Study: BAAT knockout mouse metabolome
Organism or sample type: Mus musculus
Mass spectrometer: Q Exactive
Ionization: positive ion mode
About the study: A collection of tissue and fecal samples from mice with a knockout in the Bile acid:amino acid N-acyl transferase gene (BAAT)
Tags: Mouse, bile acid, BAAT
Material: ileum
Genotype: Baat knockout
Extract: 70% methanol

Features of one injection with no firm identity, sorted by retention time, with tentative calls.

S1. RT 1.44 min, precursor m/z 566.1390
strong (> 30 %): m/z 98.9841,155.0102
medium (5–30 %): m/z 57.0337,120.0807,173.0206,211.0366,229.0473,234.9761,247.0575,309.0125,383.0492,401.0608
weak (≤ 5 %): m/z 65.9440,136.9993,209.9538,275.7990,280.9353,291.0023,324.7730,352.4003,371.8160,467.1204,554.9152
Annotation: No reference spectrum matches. Formula: undetermined. Small ions: 120.0807 C8H10N+, 57.0337 C3H5O+.

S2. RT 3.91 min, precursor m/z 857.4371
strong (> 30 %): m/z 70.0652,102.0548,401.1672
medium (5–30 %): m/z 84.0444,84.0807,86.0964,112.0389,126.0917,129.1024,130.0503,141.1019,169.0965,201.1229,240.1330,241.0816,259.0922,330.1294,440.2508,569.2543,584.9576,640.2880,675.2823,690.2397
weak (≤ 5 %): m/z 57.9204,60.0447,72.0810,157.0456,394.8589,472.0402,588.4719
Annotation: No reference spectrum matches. Formula: undetermined. Small ions: 141.1019 C7H13N2O+, 130.0503 C5H8NO3+, 129.1024 C6H13N2O+, 126.0917 C7H12NO+, 112.0389 C5H6NO2+, 102.0548 C4H8NO2+, 86.0964 C5H12N+, 84.0807 C5H10N+, 84.0444 C4H6NO+, 70.0652 C4H8N+.

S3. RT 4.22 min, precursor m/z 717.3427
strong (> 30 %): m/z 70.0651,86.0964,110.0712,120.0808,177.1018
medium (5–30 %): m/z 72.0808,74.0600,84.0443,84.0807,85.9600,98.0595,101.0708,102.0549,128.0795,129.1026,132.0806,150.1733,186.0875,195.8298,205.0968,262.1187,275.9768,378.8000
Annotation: Best ion formula, uncertain: C32H50N6NaO11+. Another ion of the same compound would help confirm this.
Peaks:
70.0651: C4H8N+
72.0808: C4H10N+
74.0600: C3H8NO+
84.0443: C4H6NO+
84.0807: C5H10N+
86.0964: C5H12N+
98.0595: C5H8NO+
101.0708: C4H9N2O+
102.0549: C4H8NO2+
110.0712: C5H8N3+
120.0808: C8H10N+
128.0795: C3H11N3NaO+
129.1026: C6H13N2O+
132.0806: C9H10N+
177.1018: C10H13N2O+
186.0875: C7H12N3O3+
205.0968: C11H13N2O2+
262.1187: C13H16N3O3+

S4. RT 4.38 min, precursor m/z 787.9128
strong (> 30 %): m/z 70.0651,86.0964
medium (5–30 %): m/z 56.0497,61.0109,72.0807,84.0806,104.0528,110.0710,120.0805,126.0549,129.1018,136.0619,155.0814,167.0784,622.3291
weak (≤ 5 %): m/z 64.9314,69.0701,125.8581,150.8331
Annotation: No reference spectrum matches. Formula: undetermined. Small ions: 155.0814 C7H11N2O2+, 136.0619 C5H6N5+, 129.1018 C6H13N2O+, 126.0549 C6H8NO2+, 120.0805 C8H10N+, 110.0710 C5H8N3+, 86.0964 C5H12N+, 84.0806 C5H10N+, 72.0807 C4H10N+, 70.0651 C4H8N+, 56.0497 C3H6N+.

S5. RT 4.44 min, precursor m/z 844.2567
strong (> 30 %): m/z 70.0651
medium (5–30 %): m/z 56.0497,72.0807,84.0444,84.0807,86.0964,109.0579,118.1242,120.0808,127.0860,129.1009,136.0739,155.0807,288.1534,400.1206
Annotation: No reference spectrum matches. Formula: undetermined. Small ions: 120.0808 C8H10N+, 86.0964 C5H12N+, 84.0807 C5H10N+, 84.0444 C4H6NO+, 72.0807 C4H10N+, 70.0651 C4H8N+, 56.0497 C3H6N+.

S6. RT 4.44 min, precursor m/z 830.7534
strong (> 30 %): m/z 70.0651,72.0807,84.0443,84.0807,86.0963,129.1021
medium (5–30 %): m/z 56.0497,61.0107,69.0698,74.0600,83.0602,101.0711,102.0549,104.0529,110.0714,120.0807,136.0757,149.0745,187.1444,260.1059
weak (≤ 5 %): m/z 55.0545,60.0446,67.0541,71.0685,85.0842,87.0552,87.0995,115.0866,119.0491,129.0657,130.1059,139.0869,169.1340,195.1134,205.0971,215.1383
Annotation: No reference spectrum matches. Formula: undetermined. Small ions: 136.0757 C8H10NO+, 129.1021 C6H13N2O+, 120.0807 C8H10N+, 110.0714 C5H8N3+, 102.0549 C4H8NO2+, 101.0711 C4H9N2O+, 86.0963 C5H12N+, 84.0807 C5H10N+, 84.0443 C4H6NO+, 83.0602 C4H7N2+, 74.0600 C3H8NO+, 72.0807 C4H10N+, 70.0651 C4H8N+, 69.0698 C5H9+, 56.0497 C3H6N+.

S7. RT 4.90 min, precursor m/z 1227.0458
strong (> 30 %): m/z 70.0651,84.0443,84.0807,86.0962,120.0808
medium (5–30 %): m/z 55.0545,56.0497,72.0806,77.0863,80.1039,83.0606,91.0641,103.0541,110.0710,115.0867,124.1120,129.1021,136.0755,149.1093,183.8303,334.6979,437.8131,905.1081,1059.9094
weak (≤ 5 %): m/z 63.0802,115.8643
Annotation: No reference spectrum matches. Formula: undetermined. Small ions: 136.0755 C8H10NO+, 129.1021 C6H13N2O+, 124.1120 C8H14N+, 120.0808 C8H10N+, 115.0867 C5H11N2O+, 110.0710 C5H8N3+, 103.0541 C8H7+, 86.0962 C5H12N+, 84.0807 C5H10N+, 84.0443 C4H6NO+, 83.0606 C4H7N2+, 72.0806 C4H10N+, 70.0651 C4H8N+, 56.0497 C3H6N+, 55.0545 C4H7+.

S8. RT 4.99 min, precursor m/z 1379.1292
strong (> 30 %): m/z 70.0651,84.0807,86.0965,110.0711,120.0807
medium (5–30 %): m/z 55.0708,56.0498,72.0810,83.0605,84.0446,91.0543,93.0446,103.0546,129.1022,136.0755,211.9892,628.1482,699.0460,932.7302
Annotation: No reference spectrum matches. Formula: undetermined. Small ions: 136.0755 C8H10NO+, 129.1022 C6H13N2O+, 120.0807 C8H10N+, 110.0711 C5H8N3+, 103.0546 C8H7+, 93.0446 C5H5N2+, 91.0543 C7H7+, 86.0965 C5H12N+, 84.0807 C5H10N+, 84.0446 C4H6NO+, 83.0605 C4H7N2+, 72.0810 C4H10N+, 70.0651 C4H8N+, 56.0498 C3H6N+.

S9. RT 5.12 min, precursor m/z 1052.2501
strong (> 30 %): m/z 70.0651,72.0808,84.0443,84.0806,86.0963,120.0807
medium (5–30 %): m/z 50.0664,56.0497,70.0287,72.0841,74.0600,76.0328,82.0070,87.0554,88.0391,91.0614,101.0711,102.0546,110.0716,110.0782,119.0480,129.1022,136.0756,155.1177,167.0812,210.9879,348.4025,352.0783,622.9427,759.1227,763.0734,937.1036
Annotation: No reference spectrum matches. Formula: undetermined. Small ions: 167.0812 C8H11N2O2+, 155.1177 C8H15N2O+, 136.0756 C8H10NO+, 129.1022 C6H13N2O+, 120.0807 C8H10N+, 110.0716 C5H8N3+, 102.0546 C4H8NO2+, 101.0711 C4H9N2O+, 88.0391 C3H6NO2+, 87.0554 C3H7N2O+, 86.0963 C5H12N+, 84.0806 C5H10N+, 84.0443 C4H6NO+, 74.0600 C3H8NO+, 72.0808 C4H10N+, 70.0651 C4H8N+, 70.0287 C3H4NO+, 56.0497 C3H6N+.

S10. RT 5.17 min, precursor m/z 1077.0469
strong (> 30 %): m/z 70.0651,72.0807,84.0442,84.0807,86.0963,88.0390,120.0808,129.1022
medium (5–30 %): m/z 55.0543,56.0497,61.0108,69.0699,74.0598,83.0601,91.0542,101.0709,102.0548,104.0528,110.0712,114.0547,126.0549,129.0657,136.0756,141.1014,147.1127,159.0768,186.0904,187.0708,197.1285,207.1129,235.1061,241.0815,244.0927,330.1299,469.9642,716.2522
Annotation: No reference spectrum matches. Formula: undetermined. Small ions: 159.0768 C6H11N2O3+, 147.1127 C6H15N2O2+, 136.0756 C8H10NO+, 129.1022 C6H13N2O+, 129.0657 C5H9N2O2+, 126.0549 C6H8NO2+, 120.0808 C8H10N+, 114.0547 C5H8NO2+, 110.0712 C5H8N3+, 102.0548 C4H8NO2+, 101.0709 C4H9N2O+, 91.0542 C7H7+, 88.0390 C3H6NO2+, 86.0963 C5H12N+, 84.0807 C5H10N+, 84.0442 C4H6NO+, 83.0601 C4H7N2+, 74.0598 C3H8NO+, 72.0807 C4H10N+, 70.0651 C4H8N+, 69.0699 C5H9+, 56.0497 C3H6N+, 55.0543 C4H7+.

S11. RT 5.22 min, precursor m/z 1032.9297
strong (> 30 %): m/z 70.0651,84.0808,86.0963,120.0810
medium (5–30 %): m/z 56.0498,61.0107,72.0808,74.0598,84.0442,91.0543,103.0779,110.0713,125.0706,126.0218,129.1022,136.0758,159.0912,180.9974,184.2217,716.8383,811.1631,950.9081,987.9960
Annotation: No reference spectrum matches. Formula: undetermined. Small ions: 159.0912 C10H11N2+, 136.0758 C8H10NO+, 129.1022 C6H13N2O+, 125.0706 C6H9N2O+, 120.0810 C8H10N+, 110.0713 C5H8N3+, 91.0543 C7H7+, 86.0963 C5H12N+, 84.0808 C5H10N+, 84.0442 C4H6NO+, 74.0598 C3H8NO+, 72.0808 C4H10N+, 70.0651 C4H8N+, 56.0498 C3H6N+.

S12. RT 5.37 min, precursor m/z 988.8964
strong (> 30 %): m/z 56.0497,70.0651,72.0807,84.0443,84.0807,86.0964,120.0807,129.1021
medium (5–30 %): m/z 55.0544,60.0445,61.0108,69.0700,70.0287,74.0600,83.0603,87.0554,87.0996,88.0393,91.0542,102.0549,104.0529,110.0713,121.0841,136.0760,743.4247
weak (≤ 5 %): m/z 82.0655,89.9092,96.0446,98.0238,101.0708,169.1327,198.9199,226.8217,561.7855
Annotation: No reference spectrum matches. Formula: undetermined. Small ions: 136.0760 C8H10NO+, 129.1021 C6H13N2O+, 120.0807 C8H10N+, 110.0713 C5H8N3+, 102.0549 C4H8NO2+, 91.0542 C7H7+, 88.0393 C3H6NO2+, 87.0554 C3H7N2O+, 86.0964 C5H12N+, 84.0807 C5H10N+, 84.0443 C4H6NO+, 83.0603 C4H7N2+, 74.0600 C3H8NO+, 72.0807 C4H10N+, 70.0651 C4H8N+, 70.0287 C3H4NO+, 69.0700 C5H9+, 60.0445 C2H6NO+, 56.0497 C3H6N+, 55.0544 C4H7+.

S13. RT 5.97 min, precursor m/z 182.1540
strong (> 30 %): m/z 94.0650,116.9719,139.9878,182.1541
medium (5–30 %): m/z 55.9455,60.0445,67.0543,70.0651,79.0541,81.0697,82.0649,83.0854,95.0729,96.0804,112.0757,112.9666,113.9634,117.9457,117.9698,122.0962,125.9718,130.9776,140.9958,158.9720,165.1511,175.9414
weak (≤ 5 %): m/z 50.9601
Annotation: Likely formula C11H19NO ([M+H]+, ion C11H20NO+).
Peaks:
60.0445: C2H6NO+
67.0543: C5H7+
70.0651: C4H8N+
79.0541: C6H7+
81.0697: C6H9+
82.0649: C5H8N+
83.0854: C6H11+ loss of C5H9NO
94.0650: C6H8N+ loss of C5H12O
96.0804: C6H10N+ loss of C5H10O
112.0757: C6H10NO+ loss of C5H10
122.0962: C8H12N+ loss of C3H8O
182.1541: precursor

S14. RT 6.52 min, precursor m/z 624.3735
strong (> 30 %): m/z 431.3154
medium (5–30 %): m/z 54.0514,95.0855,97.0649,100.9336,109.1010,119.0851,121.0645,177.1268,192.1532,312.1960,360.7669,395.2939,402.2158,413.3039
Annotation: Best ion formula, uncertain: C33H54NO10+. Likely class: Steroids and steroid derivatives.
Peaks:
95.0855: C7H11+
97.0649: C6H9O+
109.1010: C8H13+
119.0851: C9H11+
121.0645: C8H9O+
177.1268: C12H17O+
312.1960: C20H26NO2+
395.2939: C27H39O2+
413.3039: C27H41O3+
431.3154: C27H43O4+

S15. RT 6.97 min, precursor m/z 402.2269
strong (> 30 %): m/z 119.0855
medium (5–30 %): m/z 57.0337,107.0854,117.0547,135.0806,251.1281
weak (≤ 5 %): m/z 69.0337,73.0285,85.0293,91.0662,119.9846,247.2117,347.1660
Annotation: Likely formula C23H28O5 ([M+NH4]+, ion C23H32NO5+).
Peaks:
57.0337: C3H5O+
107.0854: C8H11+
117.0547: C5H9O3+
119.0855: C9H11+
135.0806: C9H11O+
251.1281: C14H19O4+
